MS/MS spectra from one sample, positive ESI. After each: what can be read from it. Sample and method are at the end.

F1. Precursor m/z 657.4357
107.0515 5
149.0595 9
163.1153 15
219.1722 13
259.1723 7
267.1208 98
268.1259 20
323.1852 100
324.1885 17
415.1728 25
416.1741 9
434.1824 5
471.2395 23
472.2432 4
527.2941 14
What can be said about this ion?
Ion formula probably C39H61O8+. A better scan would help confirm this. Observed at 9.4 min.

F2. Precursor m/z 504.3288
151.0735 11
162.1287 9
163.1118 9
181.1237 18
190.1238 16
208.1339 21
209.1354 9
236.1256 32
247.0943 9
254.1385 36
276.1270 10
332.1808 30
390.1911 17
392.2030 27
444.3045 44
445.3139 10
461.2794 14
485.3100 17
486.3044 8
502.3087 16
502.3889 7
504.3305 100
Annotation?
Ion formula probably C27H47NNaO6+. A better scan would help confirm this. Observed at 9.5 min.

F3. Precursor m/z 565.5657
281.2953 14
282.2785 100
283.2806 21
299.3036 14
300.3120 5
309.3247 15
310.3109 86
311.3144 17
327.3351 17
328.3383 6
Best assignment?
Likely N-[2-(hexadecanoylamino)ethyl]octadecanamide, CCCCCCCCCCCCCCCCCC(=O)NCCNC(=O)CCCCCCCCCCCCCCC or a close isomer (C36H72N2O2, [M+H]+). Observed at 9.7 min.
Annotated peaks: 281.2953 C18H37N2+; 282.2785 C18H36NO+; 309.3247 C20H41N2+; 310.3109 C20H40NO+; 327.3351 C20H43N2O+
Ranked candidates for C36H72N2O2 [M+H]+: N-[2-(hexadecanoylamino)ethyl]octadecanamide, CCCCCCCCCCCCCCCCCC(=O)NCCNC(=O)CCCCCCCCCCCCCCC, p=0.72; not listed, p=0.28

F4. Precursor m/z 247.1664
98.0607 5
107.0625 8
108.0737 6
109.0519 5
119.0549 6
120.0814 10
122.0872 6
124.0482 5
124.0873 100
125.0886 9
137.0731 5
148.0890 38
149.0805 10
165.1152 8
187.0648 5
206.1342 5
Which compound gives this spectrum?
Ion formula probably C12H19N6+. A better scan would help confirm this. Observed at 9.7 min.
Annotated peaks: 120.0814 C8H10N+; 124.0873 C6H10N3+

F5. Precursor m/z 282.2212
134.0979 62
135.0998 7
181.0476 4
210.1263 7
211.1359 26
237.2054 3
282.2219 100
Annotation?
Ion formula probably C20H28N+. A better scan would help confirm this. Observed at 9.8 min.

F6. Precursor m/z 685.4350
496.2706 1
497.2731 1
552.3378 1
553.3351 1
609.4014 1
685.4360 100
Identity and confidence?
Ion formula probably C42H63NaO4P+. Likely class: Organic phosphoric acids and derivatives. This ion alone may not settle the call. Observed at 9.9 min.
Annotated peaks: 609.4014 C36H59NaO4P+; 685.4360 C42H63NaO4P+ (precursor)

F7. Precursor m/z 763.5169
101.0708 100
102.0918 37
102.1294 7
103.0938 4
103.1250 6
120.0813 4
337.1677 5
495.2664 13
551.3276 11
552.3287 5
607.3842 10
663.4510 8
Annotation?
Fragments with one fitting formula: 102.0918 C5H12NO+, 101.0708 C4H9N2O+. Formula: undetermined. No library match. Observed at 9.9 min.

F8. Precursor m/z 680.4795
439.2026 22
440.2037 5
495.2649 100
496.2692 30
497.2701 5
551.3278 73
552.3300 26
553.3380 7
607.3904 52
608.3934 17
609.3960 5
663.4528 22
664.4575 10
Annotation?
[M+NH4]+ of C42H63O4P, probably Tris(2,4-di-tert-butylphenyl)phosphate, CC(C)(C)c1ccc(OP(=O)(Oc2ccc(C(C)(C)C)cc2C(C)(C)C)Oc2ccc(C(C)(C)C)cc2C(C)(C)C)c(C(C)(C)C)c1. Likely class: Organic phosphoric acids and derivatives. Observed at 9.9 min.
Annotated peaks: 439.2026 C26H32O4P+; 495.2649 C30H40O4P+; 551.3278 C34H48O4P+; 607.3904 C38H56O4P+; 663.4528 C42H64O4P+
Ranked candidates for C42H63O4P [M+NH4]+: Tris(2,4-di-tert-butylphenyl)phosphate, CC(C)(C)c1ccc(OP(=O)(Oc2ccc(C(C)(C)C)cc2C(C)(C)C)Oc2ccc(C(C)(C)C)cc2C(C)(C)C)c(C(C)(C)C)c1, p=0.80; not listed, p=0.20

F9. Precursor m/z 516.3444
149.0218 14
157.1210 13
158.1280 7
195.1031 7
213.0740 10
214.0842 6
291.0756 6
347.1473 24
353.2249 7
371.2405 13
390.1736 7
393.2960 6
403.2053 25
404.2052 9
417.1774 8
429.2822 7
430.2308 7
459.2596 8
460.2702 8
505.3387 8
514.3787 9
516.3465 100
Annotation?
Fragments with one fitting formula: 158.1280 C7H16N3O+. Formula: undetermined. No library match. Observed at 10.0 min.

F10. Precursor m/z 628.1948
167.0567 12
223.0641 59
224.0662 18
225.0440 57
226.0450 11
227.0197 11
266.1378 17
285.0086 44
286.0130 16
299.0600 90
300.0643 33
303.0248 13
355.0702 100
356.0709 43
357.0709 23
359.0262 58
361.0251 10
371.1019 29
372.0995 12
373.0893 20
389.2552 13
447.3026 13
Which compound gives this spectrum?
Likely siloxane background ion. Observed at 10.1 min.

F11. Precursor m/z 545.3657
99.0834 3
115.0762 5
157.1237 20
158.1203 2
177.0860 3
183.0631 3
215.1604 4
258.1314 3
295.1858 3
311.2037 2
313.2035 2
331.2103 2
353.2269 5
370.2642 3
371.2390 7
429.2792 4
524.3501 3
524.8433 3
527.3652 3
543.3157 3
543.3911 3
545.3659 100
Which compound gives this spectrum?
Ion formula probably C27H54NaO9+. This ion alone may not settle the call. Observed at 10.2 min.

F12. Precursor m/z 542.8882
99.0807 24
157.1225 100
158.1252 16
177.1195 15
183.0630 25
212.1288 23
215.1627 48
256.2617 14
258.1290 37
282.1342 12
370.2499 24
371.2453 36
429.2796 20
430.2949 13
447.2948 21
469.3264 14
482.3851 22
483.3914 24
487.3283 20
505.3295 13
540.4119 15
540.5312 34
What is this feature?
Fragments with one fitting formula: 157.1225 C9H17O2+, 99.0807 C6H11O+. Formula: undetermined. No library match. Observed at 10.2 min.

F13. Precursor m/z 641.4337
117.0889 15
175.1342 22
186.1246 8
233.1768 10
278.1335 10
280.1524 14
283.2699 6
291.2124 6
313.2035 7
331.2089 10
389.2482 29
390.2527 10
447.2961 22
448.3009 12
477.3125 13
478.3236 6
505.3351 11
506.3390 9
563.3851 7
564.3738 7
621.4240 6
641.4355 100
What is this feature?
Mass differences fit C6H6 to 563.3851. Formula: undetermined. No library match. Observed at 10.2 min.

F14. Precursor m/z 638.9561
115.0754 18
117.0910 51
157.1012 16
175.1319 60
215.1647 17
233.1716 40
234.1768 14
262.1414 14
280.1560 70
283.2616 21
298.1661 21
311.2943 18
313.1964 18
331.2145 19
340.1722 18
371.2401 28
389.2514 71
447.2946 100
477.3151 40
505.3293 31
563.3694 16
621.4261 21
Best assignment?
Fragments with one fitting formula: 157.1012 C12H13+, 117.0910 C6H13O2+, 115.0754 C6H11O2+. Formula: undetermined. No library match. Observed at 10.2 min.

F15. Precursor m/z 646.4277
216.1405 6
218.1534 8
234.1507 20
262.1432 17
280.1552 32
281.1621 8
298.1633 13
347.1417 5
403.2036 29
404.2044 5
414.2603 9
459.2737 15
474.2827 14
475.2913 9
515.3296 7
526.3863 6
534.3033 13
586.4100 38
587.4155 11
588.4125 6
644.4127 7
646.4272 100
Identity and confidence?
C35H61NNaO8+; most likely C35H61NO8 as [M+Na]+. No structure assigned. A better scan would help confirm this. Observed at 10.2 min.
Annotated peaks: 218.1534 C14H20NO+; 262.1432 C15H20NO3+; 280.1552 C15H22NO4+; 281.1621 C15H23NO4+•; 414.2603 C23H37NNaO4+; 459.2737 C25H40NaO6+; 474.2827 C25H41NNaO6+; 475.2913 C25H42NNaO6+•; 534.3033 C27H45NNaO8+; 646.4272 C35H61NNaO8+ (precursor)

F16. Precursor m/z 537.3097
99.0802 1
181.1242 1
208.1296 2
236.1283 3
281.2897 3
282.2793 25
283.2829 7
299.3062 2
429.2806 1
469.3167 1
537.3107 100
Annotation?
Ion formula probably C31H47NaO4P+. This ion alone may not settle the call. Observed at 10.3 min.

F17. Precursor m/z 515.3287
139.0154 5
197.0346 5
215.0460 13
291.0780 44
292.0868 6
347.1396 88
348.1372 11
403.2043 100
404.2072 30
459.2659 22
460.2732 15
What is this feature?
C31H48O4P+; most likely C31H47O4P as [M+H]+. No structure assigned. Observed at 10.3 min.
Annotated peaks: 139.0154 C3H8O4P+; 215.0460 C9H12O4P+; 291.0780 C15H16O4P+; 347.1396 C19H24O4P+; 403.2043 C23H32O4P+; 459.2659 C27H40O4P+; 460.2732 C27H41O4P+•
Ranked candidates for C31H47O4P [M+H]+: CC(=O)CP(=O)(Oc1ccc(C(C)(C)C)cc1C(C)(C)C)Oc1ccc(C(C)(C)C)cc1C(C)(C)C (in silico), p=0.06; CC(C)(C)c1cc2c(c(C(C)(C)C)c1)OP(=O)(O)Oc1c(cc(C(C)(C)C)cc1C(C)(C)C)CCC2, p=0.06; not listed, p=0.88

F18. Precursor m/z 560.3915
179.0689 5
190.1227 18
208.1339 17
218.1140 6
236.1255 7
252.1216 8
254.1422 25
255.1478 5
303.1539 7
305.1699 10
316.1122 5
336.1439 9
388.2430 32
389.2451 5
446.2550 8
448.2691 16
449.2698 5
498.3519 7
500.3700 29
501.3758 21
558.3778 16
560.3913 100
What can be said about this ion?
Ion formula C31H55NNaO6+; adduct and structure open. A better scan would help confirm this. Observed at 10.3 min.

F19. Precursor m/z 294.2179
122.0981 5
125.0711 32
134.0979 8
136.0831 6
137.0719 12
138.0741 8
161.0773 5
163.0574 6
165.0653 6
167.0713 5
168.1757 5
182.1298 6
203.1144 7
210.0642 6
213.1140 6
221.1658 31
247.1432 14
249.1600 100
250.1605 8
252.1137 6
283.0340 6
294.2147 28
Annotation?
Mass differences fit C2H7N to 249.1600. Fragments with one fitting formula: 125.0711 C6H9N2O+. Formula: undetermined. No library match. Observed at 10.4 min.

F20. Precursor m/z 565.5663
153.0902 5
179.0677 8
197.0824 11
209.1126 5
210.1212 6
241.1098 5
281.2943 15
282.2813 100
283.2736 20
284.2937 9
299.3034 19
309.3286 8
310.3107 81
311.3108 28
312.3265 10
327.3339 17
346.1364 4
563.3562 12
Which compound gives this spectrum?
Ion formula C36H73N2O2+; adduct and structure open. A better scan would help confirm this. Observed at 10.4 min.

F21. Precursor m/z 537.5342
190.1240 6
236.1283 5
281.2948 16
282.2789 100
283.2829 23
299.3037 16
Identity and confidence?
[M+H]+ of C34H68N2O2; a weak lead is N-[2-(hexadecanoylamino)ethyl]hexadecanamide, CCCCCCCCCCCCCCCC(=O)NCCNC(=O)CCCCCCCCCCCCCCC or something close to it. A better scan would help confirm this. Observed at 10.4 min.
Annotated peaks: 281.2948 C18H37N2+; 282.2789 C18H36NO+
Ranked candidates for C34H68N2O2 [M+H]+: N-[2-(hexadecanoylamino)ethyl]hexadecanamide, CCCCCCCCCCCCCCCC(=O)NCCNC(=O)CCCCCCCCCCCCCCC, p=0.70; not listed, p=0.30

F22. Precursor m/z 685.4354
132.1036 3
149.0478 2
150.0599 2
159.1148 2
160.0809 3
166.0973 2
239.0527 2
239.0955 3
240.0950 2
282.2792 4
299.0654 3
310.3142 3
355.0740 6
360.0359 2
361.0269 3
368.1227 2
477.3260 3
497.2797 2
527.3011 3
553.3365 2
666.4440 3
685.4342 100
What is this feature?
Ion formula probably C42H63NaO4P+. This ion alone may not settle the call. Observed at 10.4 min.

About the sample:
Sample origin: Staphylococcus aureus
Acquired on: maXis
Study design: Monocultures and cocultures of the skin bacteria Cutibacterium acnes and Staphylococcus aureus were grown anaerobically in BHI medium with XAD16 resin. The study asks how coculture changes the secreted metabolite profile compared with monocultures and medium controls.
Sample metadata: setting: anaerobic; medium: BHI with XAD16; material: culture XAD16 extract; extract: methanol-water (4:1); method: C18 reversed phase, maXis Q-TOF, ESI positive; treatment: monoculture; strain: JE2
Dataset: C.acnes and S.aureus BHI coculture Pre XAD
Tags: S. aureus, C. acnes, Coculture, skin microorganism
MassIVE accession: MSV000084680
